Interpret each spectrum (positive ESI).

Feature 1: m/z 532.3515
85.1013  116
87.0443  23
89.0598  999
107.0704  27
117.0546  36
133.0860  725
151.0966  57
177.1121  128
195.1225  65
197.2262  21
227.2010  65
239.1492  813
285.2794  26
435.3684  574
Tentatively CCCCCCCCCCCCCCOCCOCCOCCOCCOCCOS(=O)(=O)O or a related isomer (C24H50O9S, [M+NH4]+). Likely class: Organic sulfuric acids and derivatives. Estimated probability 0.57. Eluted at 775 s.
Chance of each structure for C24H50O9S [M+NH4]+: CCCCCCCCCCCCCCOCCOCCOCCOCCOCCOS(=O)(=O)O 0.57 | none of these 0.43
Assigned peaks: 435.3684 C24H51O6+ (loss of H3NO3S) | 239.1492 C10H23O6+ | 227.2010 C14H27O2+ | 195.1225 C8H19O5+ | 177.1121 C8H17O4+ | 151.0966 C6H15O4+ | 89.0598 C4H9O2+ | 85.1013 C6H13+

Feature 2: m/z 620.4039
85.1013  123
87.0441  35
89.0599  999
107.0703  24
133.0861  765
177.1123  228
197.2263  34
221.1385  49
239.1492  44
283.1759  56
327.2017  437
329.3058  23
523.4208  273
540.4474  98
[M+NH4]+ of C28H58O11S; probably CCCCCCCCCCCCCCOCCOCCOCCOCCOCCOCCOCCOS(=O)(=O)O or a near isomer. Likely class: Organic sulfuric acids and derivatives. Estimated probability 0.71. Eluted at 777 s.
Chance of each structure for C28H58O11S [M+NH4]+: CCCCCCCCCCCCCCOCCOCCOCCOCCOCCOCCOCCOS(=O)(=O)O 0.71 | none of these 0.29
Assigned peaks: 523.4208 C28H59O8+ (loss of H3NO3S) | 327.2017 C14H31O8+ | 283.1759 C12H27O7+ | 239.1492 C10H23O6+ | 221.1385 C10H21O5+ | 177.1123 C8H17O4+ | 89.0599 C4H9O2+ | 85.1013 C6H13+

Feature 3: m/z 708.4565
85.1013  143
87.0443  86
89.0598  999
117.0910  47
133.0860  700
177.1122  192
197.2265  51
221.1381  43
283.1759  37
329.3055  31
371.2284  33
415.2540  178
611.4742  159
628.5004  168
Ion C32H70NO13S+, likely [M+NH4]+ of C32H66O13S; structure open. Likely class: Organic sulfuric acids and derivatives. Estimated probability 0.85. Eluted at 777 s.
Chance of each structure for C32H66O13S [M+NH4]+: CCCCCCCCCCCCCCOCCOCCOCCOCCOCCOCCOCCOCCOCCOS(=O)(=O)O 0.50 | none of these 0.50
Assigned peaks: 611.4742 C32H67O10+ (loss of H3NO3S) | 415.2540 C18H39O10+ | 221.1381 C10H21O5+ | 197.2265 C14H29+ | 177.1122 C8H17O4+ | 117.0910 C6H13O2+ | 89.0598 C4H9O2+ | 87.0443 C4H7O2+ | 85.1013 C6H13+

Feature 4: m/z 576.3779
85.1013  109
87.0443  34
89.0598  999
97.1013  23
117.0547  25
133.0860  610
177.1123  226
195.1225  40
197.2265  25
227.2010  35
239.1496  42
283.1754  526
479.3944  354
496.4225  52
Tentatively CCCCCCCCCCCCCCOCCOCCOCCOCCOCCOCCOS(=O)(=O)O or a related isomer (C26H54O10S, [M+NH4]+). Estimated probability 0.53. Eluted at 778 s.
Chance of each structure for C26H54O10S [M+NH4]+: CCCCCCCCCCCCCCOCCOCCOCCOCCOCCOCCOS(=O)(=O)O 0.53 | none of these 0.47
Assigned peaks: 479.3944 C26H55O7+ (loss of H3NO3S) | 283.1754 C12H27O7+ | 239.1496 C10H23O6+ | 195.1225 C8H19O5+ | 177.1123 C8H17O4+ | 89.0598 C4H9O2+ | 85.1013 C6H13+

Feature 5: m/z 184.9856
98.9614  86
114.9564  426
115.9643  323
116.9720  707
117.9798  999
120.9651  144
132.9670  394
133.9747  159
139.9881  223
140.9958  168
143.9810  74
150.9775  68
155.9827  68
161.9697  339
Likely inorganic or metal-containing ion. Estimated probability 0.80. Eluted at 778 s.

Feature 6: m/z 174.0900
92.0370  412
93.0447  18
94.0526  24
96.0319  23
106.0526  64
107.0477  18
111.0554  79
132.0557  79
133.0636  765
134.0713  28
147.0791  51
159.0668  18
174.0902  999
Low-mass fragments fit 132.0557 C7H6N3+. Eluted at 778 s.

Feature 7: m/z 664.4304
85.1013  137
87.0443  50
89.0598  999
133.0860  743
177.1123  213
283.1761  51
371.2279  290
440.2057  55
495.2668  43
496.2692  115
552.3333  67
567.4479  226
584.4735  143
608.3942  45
Tentatively CCCCCCCCCCCCCCOCCOCCOCCOCCOCCOCCOCCOCCOS(=O)(=O)O or a related isomer (C30H62O12S, [M+NH4]+). Estimated probability 0.68. Eluted at 780 s.
Chance of each structure for C30H62O12S [M+NH4]+: CCCCCCCCCCCCCCOCCOCCOCCOCCOCCOCCOCCOCCOS(=O)(=O)O 0.68 | none of these 0.32
Assigned peaks: 567.4479 C30H63O9+ (loss of H3NO3S) | 371.2279 C16H35O9+ | 283.1761 C12H27O7+ | 177.1123 C8H17O4+ | 89.0598 C4H9O2+ | 87.0443 C4H7O2+ | 85.1013 C6H13+

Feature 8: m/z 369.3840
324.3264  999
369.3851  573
[M+H]+ of C23H48N2O; probably Stearamidopropyl dimethylamine, CCCCCCCCCCCCCCCCCC(=O)NCCCN(C)C or a near isomer. Likely class: Fatty Acyls. Estimated probability 0.81. Eluted at 782 s.
Chance of each structure for C23H48N2O [M+H]+: Stearamidopropyl dimethylamine, CCCCCCCCCCCCCCCCCC(=O)NCCCN(C)C 0.81 | none of these 0.19
Assigned peaks: 369.3851 C23H49N2O+ (precursor) | 324.3264 C21H42NO+ (loss of C2H7N)

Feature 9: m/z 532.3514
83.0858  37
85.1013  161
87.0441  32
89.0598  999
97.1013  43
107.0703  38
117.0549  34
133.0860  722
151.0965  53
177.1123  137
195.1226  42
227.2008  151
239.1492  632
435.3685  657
Tentatively CCCCCCCCCCCCCCOCCOCCOCCOCCOCCOS(=O)(=O)O or a related isomer (C24H50O9S, [M+NH4]+). Likely class: Organic sulfuric acids and derivatives. Estimated probability 0.57. Eluted at 782 s.
Chance of each structure for C24H50O9S [M+NH4]+: CCCCCCCCCCCCCCOCCOCCOCCOCCOCCOS(=O)(=O)O 0.57 | none of these 0.43
Assigned peaks: 435.3685 C24H51O6+ (loss of H3NO3S) | 239.1492 C10H23O6+ | 227.2008 C14H27O2+ | 195.1226 C8H19O5+ | 177.1123 C8H17O4+ | 151.0965 C6H15O4+ | 97.1013 C7H13+ | 89.0598 C4H9O2+ | 85.1013 C6H13+

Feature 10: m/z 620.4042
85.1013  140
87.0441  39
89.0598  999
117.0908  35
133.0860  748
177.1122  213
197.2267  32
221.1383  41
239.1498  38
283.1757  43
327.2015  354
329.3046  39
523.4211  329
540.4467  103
[M+NH4]+ of C28H58O11S; probably CCCCCCCCCCCCCCOCCOCCOCCOCCOCCOCCOCCOS(=O)(=O)O or a near isomer. Likely class: Organic sulfuric acids and derivatives. Estimated probability 0.72. Eluted at 783 s.
Chance of each structure for C28H58O11S [M+NH4]+: CCCCCCCCCCCCCCOCCOCCOCCOCCOCCOCCOCCOS(=O)(=O)O 0.72 | none of these 0.28
Assigned peaks: 523.4211 C28H59O8+ (loss of H3NO3S) | 327.2015 C14H31O8+ | 283.1757 C12H27O7+ | 221.1383 C10H21O5+ | 177.1122 C8H17O4+ | 89.0598 C4H9O2+ | 85.1013 C6H13+

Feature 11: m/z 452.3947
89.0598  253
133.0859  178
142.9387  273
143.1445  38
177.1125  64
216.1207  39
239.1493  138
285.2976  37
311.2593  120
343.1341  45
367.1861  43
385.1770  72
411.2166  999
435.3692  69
The ion is C24H54NO6+. This scan alone may not settle the call. Some main peaks are unassigned, so the spectrum may be mixed. Eluted at 785 s.

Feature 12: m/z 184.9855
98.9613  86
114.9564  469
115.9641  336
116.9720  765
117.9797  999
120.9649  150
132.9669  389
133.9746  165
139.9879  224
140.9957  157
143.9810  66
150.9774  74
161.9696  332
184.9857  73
Likely inorganic or metal-containing ion. Estimated probability 0.80. Eluted at 787 s.

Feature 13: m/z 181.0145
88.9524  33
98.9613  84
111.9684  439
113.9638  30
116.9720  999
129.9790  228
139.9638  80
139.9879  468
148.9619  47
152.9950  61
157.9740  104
Likely inorganic or metal-containing ion. Estimated probability 0.80. Eluted at 788 s.

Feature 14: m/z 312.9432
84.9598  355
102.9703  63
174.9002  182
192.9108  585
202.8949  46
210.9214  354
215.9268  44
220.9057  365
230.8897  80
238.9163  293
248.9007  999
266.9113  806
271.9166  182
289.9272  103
Likely inorganic or metal-containing ion. Estimated probability 0.80. Eluted at 790 s.

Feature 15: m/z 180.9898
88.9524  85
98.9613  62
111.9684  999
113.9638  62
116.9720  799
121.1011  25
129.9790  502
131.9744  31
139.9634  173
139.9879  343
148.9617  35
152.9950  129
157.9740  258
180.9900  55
Likely inorganic or metal-containing ion. Estimated probability 0.80. Eluted at 791 s.

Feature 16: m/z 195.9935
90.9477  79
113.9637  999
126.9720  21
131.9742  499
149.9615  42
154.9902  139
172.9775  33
Likely inorganic or metal-containing ion. Estimated probability 0.80. Eluted at 792 s.

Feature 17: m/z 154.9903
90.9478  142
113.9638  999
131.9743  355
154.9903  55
Likely inorganic or metal-containing ion. Estimated probability 0.80. Eluted at 792 s.

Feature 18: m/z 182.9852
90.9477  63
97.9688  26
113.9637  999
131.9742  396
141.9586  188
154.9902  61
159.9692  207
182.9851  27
Likely inorganic or metal-containing ion. Estimated probability 0.80. Eluted at 793 s.

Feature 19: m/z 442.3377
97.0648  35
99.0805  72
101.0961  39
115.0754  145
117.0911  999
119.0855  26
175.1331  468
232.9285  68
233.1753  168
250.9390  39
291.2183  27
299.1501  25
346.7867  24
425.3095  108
[M+NH4]+ of C21H44O8; probably PPG (7), CC(O)COC(C)COC(C)COC(C)COC(C)COC(C)COC(C)CO or a near isomer. Estimated probability 0.86. Eluted at 793 s.
Chance of each structure for C21H44O8 [M+NH4]+: PPG (7), CC(O)COC(C)COC(C)COC(C)COC(C)COC(C)COC(C)CO 0.37 | CC(O)COCC(C)OCC(C)OCC(C)OCC(C)OCC(C)OCC(C)O 0.04 | none of these 0.59
Assigned peaks: 233.1753 C12H25O4+ | 175.1331 C9H19O3+ | 117.0911 C6H13O2+ | 115.0754 C6H11O2+ | 99.0805 C6H11O+

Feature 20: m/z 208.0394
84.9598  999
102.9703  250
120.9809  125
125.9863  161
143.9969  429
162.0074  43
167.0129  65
Probably not a sample metabolite as such: calcium adduct ion, CaC7H10N3O2+. Estimated probability 0.80. Eluted at 793 s.

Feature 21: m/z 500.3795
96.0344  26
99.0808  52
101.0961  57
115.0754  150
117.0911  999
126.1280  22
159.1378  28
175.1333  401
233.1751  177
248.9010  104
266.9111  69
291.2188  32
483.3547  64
[M+NH4]+ of C24H50O9, probably PPG (8), CC(O)COC(C)COC(C)COC(C)COC(C)COC(C)COC(C)COC(C)CO. Estimated probability 0.76. Eluted at 793 s.
Chance of each structure for C24H50O9 [M+NH4]+: PPG (8), CC(O)COC(C)COC(C)COC(C)COC(C)COC(C)COC(C)COC(C)CO 0.76 | OCCCOCCCOCCCOCCCOCCCOCCCOCCCOCCCO 0.05 | CC(O)COC(C)COC(C)COC(C)COCC(C)OCC(C)OCC(C)OCC(C)O 0.04 | none of these 0.15
Assigned peaks: 483.3547 C24H51O9+ (loss of NH3) | 233.1751 C12H25O4+ | 175.1333 C9H19O3+ | 117.0911 C6H13O2+ | 115.0754 C6H11O2+ | 101.0961 C6H13O+ | 99.0808 C6H11O+

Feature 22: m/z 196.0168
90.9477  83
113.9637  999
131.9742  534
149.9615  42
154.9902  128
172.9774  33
Likely inorganic or metal-containing ion. Estimated probability 0.80. Eluted at 794 s.

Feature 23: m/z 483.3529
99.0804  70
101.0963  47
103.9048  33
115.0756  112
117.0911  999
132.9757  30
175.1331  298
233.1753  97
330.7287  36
Tentatively PPG (8), CC(O)COC(C)COC(C)COC(C)COC(C)COC(C)COC(C)COC(C)CO (C24H50O9, [M+H]+). Likely class: Organooxygen compounds. Estimated probability 0.62. Eluted at 794 s.
Chance of each structure for C24H50O9 [M+H]+: PPG (8), CC(O)COC(C)COC(C)COC(C)COC(C)COC(C)COC(C)COC(C)CO 0.62 | CC(O)COC(C)COC(C)COC(C)COCC(C)OCC(C)OCC(C)OCC(C)O 0.06 | OCCCOCCCOCCCOCCCOCCCOCCCOCCCOCCCO 0.06 | none of these 0.26
Assigned peaks: 233.1753 C12H25O4+ | 175.1331 C9H19O3+ | 117.0911 C6H13O2+ | 115.0756 C6H11O2+ | 101.0963 C6H13O+ | 99.0804 C6H11O+

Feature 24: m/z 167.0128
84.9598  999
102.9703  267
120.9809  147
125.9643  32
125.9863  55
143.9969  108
Likely inorganic or metal-containing ion. Estimated probability 0.80. Eluted at 795 s.

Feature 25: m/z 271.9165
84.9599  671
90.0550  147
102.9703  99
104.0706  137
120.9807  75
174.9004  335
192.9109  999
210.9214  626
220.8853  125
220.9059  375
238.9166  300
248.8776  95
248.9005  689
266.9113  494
Likely inorganic or metal-containing ion. Estimated probability 0.80. Eluted at 795 s.

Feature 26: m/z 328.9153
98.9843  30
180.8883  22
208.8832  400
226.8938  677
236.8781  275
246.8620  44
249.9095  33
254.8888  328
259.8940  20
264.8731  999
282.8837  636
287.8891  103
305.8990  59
Likely inorganic or metal-containing ion. Estimated probability 0.80. Eluted at 796 s.

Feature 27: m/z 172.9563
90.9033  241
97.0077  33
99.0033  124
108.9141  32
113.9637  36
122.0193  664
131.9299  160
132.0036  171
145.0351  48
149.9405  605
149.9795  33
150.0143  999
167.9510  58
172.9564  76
Probably not a sample metabolite as such: iron adduct ion, FeC4H6N2Cl+. This scan alone may not settle the call. Estimated probability 0.95. Eluted at 797 s.

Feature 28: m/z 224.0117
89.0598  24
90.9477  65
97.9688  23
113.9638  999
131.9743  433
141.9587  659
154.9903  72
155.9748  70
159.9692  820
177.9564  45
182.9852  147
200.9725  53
Likely inorganic or metal-containing ion. Estimated probability 0.80. Eluted at 798 s.

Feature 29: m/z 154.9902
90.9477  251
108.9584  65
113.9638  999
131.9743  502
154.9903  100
Likely inorganic or metal-containing ion. Estimated probability 0.80. Eluted at 799 s.

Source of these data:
Source given for the study: environmental samples
Instrument: Q Exactive
Sample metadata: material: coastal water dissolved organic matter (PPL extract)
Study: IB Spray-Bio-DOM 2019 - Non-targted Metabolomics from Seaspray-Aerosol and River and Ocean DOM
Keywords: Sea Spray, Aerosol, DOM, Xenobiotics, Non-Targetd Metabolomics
